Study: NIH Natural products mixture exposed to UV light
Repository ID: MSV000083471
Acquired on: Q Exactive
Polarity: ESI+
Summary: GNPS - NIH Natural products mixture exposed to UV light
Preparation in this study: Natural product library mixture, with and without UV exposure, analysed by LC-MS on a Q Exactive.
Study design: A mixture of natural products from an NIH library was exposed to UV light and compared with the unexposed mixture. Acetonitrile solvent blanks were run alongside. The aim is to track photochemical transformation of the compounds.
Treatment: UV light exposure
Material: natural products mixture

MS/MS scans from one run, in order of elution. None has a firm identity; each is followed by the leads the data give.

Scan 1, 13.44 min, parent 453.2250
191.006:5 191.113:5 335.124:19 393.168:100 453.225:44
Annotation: Ion C25H34NaO6+, likely [M+Na]+ of C25H34O6; structure open.
Candidates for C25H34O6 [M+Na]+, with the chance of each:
- Budesonide, CCCC1OC2CC3C4CCC5=CC(=O)C=CC5(C)C4C(O)CC3(C)C2(C(=O)CO)O1 (17%)
- not listed (83%)
Assigned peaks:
- 453.225 precursor
- 393.168 C22H26NaO5+ loss of C3H8O

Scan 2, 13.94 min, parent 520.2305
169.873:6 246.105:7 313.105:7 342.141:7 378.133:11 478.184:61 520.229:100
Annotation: Ion formula probably C28H35NNaO7+.
Assigned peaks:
- 520.229 precursor
- 478.184 C25H29NNaO7+ loss of C3H6
- 378.133 C22H20NO5+
- 313.105 C16H18NaO5+

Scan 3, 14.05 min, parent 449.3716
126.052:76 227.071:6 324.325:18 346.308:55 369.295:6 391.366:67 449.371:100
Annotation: [M+Na]+ of C25H50N2O3; a weak lead is carboxymethyl-dimethyl-[3-(octadecanoylamino)propyl]azanium, CCCCCCCCCCCCCCCCCC(=O)NCCC[N+](C)(C)CC(=O)[O-] or something close to it.
Candidates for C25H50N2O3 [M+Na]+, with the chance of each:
- carboxymethyl-dimethyl-[3-(octadecanoylamino)propyl]azanium, CCCCCCCCCCCCCCCCCC(=O)NCCC[N+](C)(C)CC(=O)[O-] (58%)
- not listed (42%)
Assigned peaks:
- 449.371 precursor
- 391.366 C23H48N2NaO+ loss of C2H2O2
- 346.308 C21H41NNaO+
- 324.325 C21H42NO+
- 126.052 C4H9NNaO2+

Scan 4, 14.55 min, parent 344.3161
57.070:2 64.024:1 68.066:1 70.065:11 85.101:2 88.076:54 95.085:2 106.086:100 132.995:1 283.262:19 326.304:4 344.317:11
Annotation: [M+H]+ of C20H41NO3; probably N,N-bis(2-hydroxyethyl)hexadecanamide, CCCCCCCCCCCCCCCC(=O)N(CCO)CCO or a near isomer.
Candidates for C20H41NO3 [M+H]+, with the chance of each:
- N,N-bis(2-hydroxyethyl)hexadecanamide, CCCCCCCCCCCCCCCC(=O)N(CCO)CCO (78%)
- not listed (22%)
Assigned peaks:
- 344.317 precursor
- 326.304 C20H40NO2+ loss of H2O
- 283.262 C18H35O2+ loss of C2H7NO
- 106.086 C4H12NO2+
- 88.076 C4H10NO+
- 70.065 C4H8N+

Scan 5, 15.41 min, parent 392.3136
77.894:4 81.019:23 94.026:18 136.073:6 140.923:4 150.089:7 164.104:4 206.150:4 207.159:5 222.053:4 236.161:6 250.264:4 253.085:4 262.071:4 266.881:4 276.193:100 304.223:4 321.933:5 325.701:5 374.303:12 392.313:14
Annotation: Ion C22H43NNaO3+, likely [M+Na]+ of C22H43NO3; structure open.
Assigned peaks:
- 392.313 precursor
- 374.303 C22H41NNaO2+ loss of H2O
- 276.193 C15H27NNaO2+
- 236.161 C12H23NNaO2+
- 164.104 C8H15NNaO+
- 150.089 C7H13NNaO+
- 136.073 C6H11NNaO+
- 94.026 C3H5NNaO+

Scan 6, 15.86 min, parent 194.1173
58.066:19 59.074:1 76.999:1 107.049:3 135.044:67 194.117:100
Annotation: [M]+ of C11H16NO2; a weak lead is (4-carboxyphenyl)methyl-trimethylazanium, C[N+](C)(C)Cc1ccc(C(=O)O)cc1 or something close to it.
Candidates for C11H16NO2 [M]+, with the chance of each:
- (4-carboxyphenyl)methyl-trimethylazanium, C[N+](C)(C)Cc1ccc(C(=O)O)cc1 (35%)
- (3-carboxyphenyl)methyl-trimethylazanium, C[N+](C)(C)Cc1cccc(C(=O)O)c1 (6%)
- not listed (59%)
Assigned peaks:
- 194.117 precursor
- 135.044 C8H7O2+ loss of C3H9N
- 107.049 C7H7O+ loss of C4H9NO
- 58.066 C3H8N+

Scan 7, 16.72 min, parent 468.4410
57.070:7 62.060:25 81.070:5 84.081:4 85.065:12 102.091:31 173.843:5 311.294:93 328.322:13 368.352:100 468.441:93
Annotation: [M+H]+ of C29H57NO3; probably CCCCCCCCCCCCCCCCCC(=O)OCCN1C(C)(C)CC(O)CC1(C)C or a near isomer.
Candidates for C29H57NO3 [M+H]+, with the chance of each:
- CCCCCCCCCCCCCCCCCC(=O)OCCN1C(C)(C)CC(O)CC1(C)C (72%)
- not listed (28%)
Assigned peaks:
- 468.441 precursor
- 368.352 C23H46NO2+
- 311.294 C20H39O2+
- 102.091 C5H12NO+
- 85.065 C5H9O+
- 84.081 C5H10N+
- 81.070 C6H9+
- 62.060 C2H8NO+
- 57.070 C4H9+

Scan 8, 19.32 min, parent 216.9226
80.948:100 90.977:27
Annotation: Likely salt cluster ion: C2H2O4ClNa4+.
